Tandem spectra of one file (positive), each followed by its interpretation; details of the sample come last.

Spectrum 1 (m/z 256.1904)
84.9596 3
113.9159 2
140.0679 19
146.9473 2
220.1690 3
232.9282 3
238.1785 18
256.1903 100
The ion is C14H26NO3+. A better scan would help confirm this. Retention time: 2.1 min.

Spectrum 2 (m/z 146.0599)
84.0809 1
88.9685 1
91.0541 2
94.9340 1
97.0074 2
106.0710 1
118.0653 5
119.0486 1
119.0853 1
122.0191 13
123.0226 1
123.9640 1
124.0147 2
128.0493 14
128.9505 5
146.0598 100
The ion is C9H8NO+. Retention time: 2.3 min.

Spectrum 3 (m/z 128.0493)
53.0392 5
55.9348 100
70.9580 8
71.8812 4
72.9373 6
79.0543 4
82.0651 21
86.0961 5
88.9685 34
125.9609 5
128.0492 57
The ion is C9H6N+. This ion alone may not settle the call. Some main peaks are unassigned, so the spectrum may be mixed. Retention time: 2.3 min.

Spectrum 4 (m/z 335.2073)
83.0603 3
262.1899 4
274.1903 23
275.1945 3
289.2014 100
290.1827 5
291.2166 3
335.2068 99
Mass differences fit CH2O2 to 289.2014. Candidate ion formulas, none certain: C17H27N4O3+ 0.90. If right, neutral C17H26N4O3, [M+H]+. Assuming C17H27N4O3+: fragments: 289.2014 C16H25N4O+, 274.1903 C16H24N3O+. Retention time: 2.3 min.

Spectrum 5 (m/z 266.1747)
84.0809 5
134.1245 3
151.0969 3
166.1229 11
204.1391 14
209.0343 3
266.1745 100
Ion formula probably C15H24NO3+. A better scan would help confirm this. Retention time: 2.3 min.

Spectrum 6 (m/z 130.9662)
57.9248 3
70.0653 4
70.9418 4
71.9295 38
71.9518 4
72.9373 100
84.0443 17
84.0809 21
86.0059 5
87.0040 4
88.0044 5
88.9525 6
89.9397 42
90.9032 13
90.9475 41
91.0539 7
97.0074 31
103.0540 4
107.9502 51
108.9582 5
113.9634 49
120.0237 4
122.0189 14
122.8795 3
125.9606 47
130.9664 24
Reads as inorganic or metal-containing ion. Retention time: 2.3 min.

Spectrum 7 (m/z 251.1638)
69.0700 9 C5H9+
81.0698 22 C6H9+
93.0697 10 C7H9+
95.0492 10 C6H7O+
95.0853 25 C7H11+
107.0854 32 C8H11+
109.0646 32 C7H9O+
109.1009 8 C8H13+
119.0849 11 C9H11+
121.1008 9 C9H13+
123.0798 10 C8H11O+
133.1013 21 C10H13+
135.0801 10 C9H11O+
145.1009 12 C11H13+
147.1165 9 C11H15+
159.1176 9
163.1116 8 C11H15O+ loss of C4H8O2
163.1478 9 C12H19+ loss of C3H4O3
173.1315 23 C13H17+ loss of C2H6O3
175.1115 7 C12H15O+ loss of C3H8O2
187.1478 24 C14H19+ loss of CH2O2 + H2O
191.1427 32 C13H19O+ loss of C2H4O2
193.1222 11 C12H17O2+ loss of C3H6O
205.1583 27 C14H21O+ loss of CH2O2
207.1378 29 C13H19O2+ loss of C2H4O
215.1414 12
233.1520 39
251.1636 100 C15H23O3+ (precursor)
The ion is C15H23O3+. Retention time: 2.4 min.

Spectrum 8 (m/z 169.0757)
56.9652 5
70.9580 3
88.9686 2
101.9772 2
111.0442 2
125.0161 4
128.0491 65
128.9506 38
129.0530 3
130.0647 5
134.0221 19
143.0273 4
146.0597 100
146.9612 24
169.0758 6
Likely calcium adduct ion: CaC5H13N4+. Retention time: 2.4 min.

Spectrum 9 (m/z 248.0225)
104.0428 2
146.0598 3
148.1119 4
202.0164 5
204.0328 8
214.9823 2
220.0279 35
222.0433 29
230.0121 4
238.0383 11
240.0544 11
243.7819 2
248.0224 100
Likely calcium adduct ion: CaC10H10NO4+. Retention time: 2.4 min.

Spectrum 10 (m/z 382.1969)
110.0713 8 C5H8N3+
269.2825 6
273.2526 5
300.1681 9 C14H24N2O5+•
336.1910 65 C17H26N3O4+ loss of CH2O2
339.3476 6
382.1961 100 C18H28N3O6+ (precursor)
Likely formula C18H27N3O6 ([M+H]+, ion C18H28N3O6+). A better scan would help confirm this. Retention time: 2.4 min.

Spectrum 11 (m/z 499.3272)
70.0654 3 C4H8N+
84.0807 16 C5H10N+
107.0490 6 C7H7O+
112.1118 76 C7H14N+
117.1249 4
129.1382 49 C7H17N2+
189.9174 4
205.1341 8 C12H17N2O+
206.1175 59 C12H16NO2+
220.1325 5 C13H18NO2+
225.1504 3
277.1913 21 C16H25N2O2+
499.3264 100 C28H43N4O4+ (precursor)
Tentatively O=C(CCc1ccccc1O)NCCCNCCCCNCCCNC(=O)CCc1ccccc1O or a related isomer (C28H42N4O4, [M+H]+). Likely class: Phenols. Retention time: 2.5 min.
Candidates for C28H42N4O4 [M+H]+, with the chance of each: O=C(CCc1ccccc1O)NCCCNCCCCNCCCNC(=O)CCc1ccccc1O: 17%; NCCCNCCCCN(CCCNC(=O)CCc1ccc(O)cc1)C(=O)CCc1ccc(O)cc1 (in silico): 7%; O=C(CCc1ccc(O)cc1)NCCCNCCCCNCCCNC(=O)CCc1ccc(O)cc1: 4%; not listed: 72%

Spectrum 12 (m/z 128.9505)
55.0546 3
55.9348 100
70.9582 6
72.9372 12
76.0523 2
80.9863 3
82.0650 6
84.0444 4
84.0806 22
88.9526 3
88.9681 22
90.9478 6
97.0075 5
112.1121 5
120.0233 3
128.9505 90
Reads as inorganic or metal-containing ion. Retention time: 2.5 min.

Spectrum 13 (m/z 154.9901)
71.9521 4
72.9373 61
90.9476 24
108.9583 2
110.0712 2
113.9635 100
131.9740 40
Reads as inorganic or metal-containing ion. Retention time: 2.5 min.

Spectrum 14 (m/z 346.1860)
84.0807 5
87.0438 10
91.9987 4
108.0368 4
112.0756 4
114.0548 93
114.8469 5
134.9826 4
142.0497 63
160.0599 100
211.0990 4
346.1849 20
Small ions: 142.0497 C6H8NO3+, 114.0548 C5H8NO2+, 87.0438 C4H7O2+, 84.0807 C5H10N+. Retention time: 2.6 min.

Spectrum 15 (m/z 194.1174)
58.0655 16 C3H8N+
81.0700 2
95.0851 2
107.0486 2
133.1007 5 C10H13+ loss of CH3NO2
134.1046 1
135.0437 69 C8H7O2+ loss of C3H9N
135.1168 1
149.0953 2
194.1170 100 C11H16NO2+ (precursor)
Tentatively (4-carboxyphenyl)methyl-trimethylazanium, C[N+](C)(C)Cc1ccc(C(=O)O)cc1 or a related isomer (C11H16NO2, [M]+). Retention time: 2.6 min.
Candidates for C11H16NO2 [M]+, with the chance of each: (4-carboxyphenyl)methyl-trimethylazanium, C[N+](C)(C)Cc1ccc(C(=O)O)cc1: 49%; (3-carboxyphenyl)methyl-trimethylazanium, C[N+](C)(C)Cc1cccc(C(=O)O)c1: 6%; not listed: 45%

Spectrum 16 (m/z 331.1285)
82.0650 7 C5H8N+
84.0807 94 C5H10N+
86.0967 12 C5H12N+
128.0708 11 C6H10NO2+
130.0858 7 C6H12NO2+
138.9143 7
202.0498 14 C11H8NO3+
204.0653 12 C11H10NO3+
237.8700 6
240.1003 13
268.0960 100 C16H14NO3+ loss of CH5NO2
270.1132 8 C16H16NO3+ loss of CH3NO2
271.2009 23
331.1278 35 C17H19N2O5+ (precursor)
Ion formula probably C17H19N2O5+. This ion alone may not settle the call. Retention time: 2.6 min.

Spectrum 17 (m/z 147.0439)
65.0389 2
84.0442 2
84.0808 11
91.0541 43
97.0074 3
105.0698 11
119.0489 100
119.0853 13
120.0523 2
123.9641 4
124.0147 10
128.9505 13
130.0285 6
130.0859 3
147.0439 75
Mass differences fit CO to 119.0489. Small ions: 91.0541 C7H7+, 84.0808 C5H10N+. Retention time: 2.6 min.

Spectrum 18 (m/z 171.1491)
63.9421 4
70.0653 7 C4H8N+
72.0445 71 C3H6NO+ loss of C6H13N
83.0857 12 C6H11+ loss of C3H8N2O
89.0708 100 C3H9N2O+ loss of C6H10
89.9394 7
107.9502 12
125.9609 8
130.9663 32
143.0861 9
148.0185 8
148.9767 70
154.1224 10 C9H16NO+ loss of NH3
171.1487 97 C9H19N2O+ (precursor)
Tentatively 3-Cyclohexyl-1,1-dimethylurea, CN(C)C(=O)NC1CCCCC1 (C9H18N2O, [M+H]+). Retention time: 2.6 min.
Candidates for C9H18N2O [M+H]+, with the chance of each: 3-Cyclohexyl-1,1-dimethylurea, CN(C)C(=O)NC1CCCCC1: 59%; not listed: 41%

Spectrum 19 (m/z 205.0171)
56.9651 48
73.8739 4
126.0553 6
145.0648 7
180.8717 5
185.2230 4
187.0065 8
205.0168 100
Likely calcium adduct ion: CaC9H9O3+. Retention time: 2.7 min.

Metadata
Source: Mus musculus
Acquired on: Q Exactive
Study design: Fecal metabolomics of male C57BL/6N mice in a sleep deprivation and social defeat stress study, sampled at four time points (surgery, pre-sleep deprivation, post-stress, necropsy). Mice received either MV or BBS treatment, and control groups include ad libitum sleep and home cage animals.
Latitude and longitude as deposited: 42.06 N, 87.67 W
Time: necropsy
Material: stool
Treatment: BBS (control)
Method: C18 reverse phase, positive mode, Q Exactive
Extract: methanol-water (1:1)
Sleep: sleep deprivation
Strain: C57BL/6N
Project: ONR Primary - Stool
Repository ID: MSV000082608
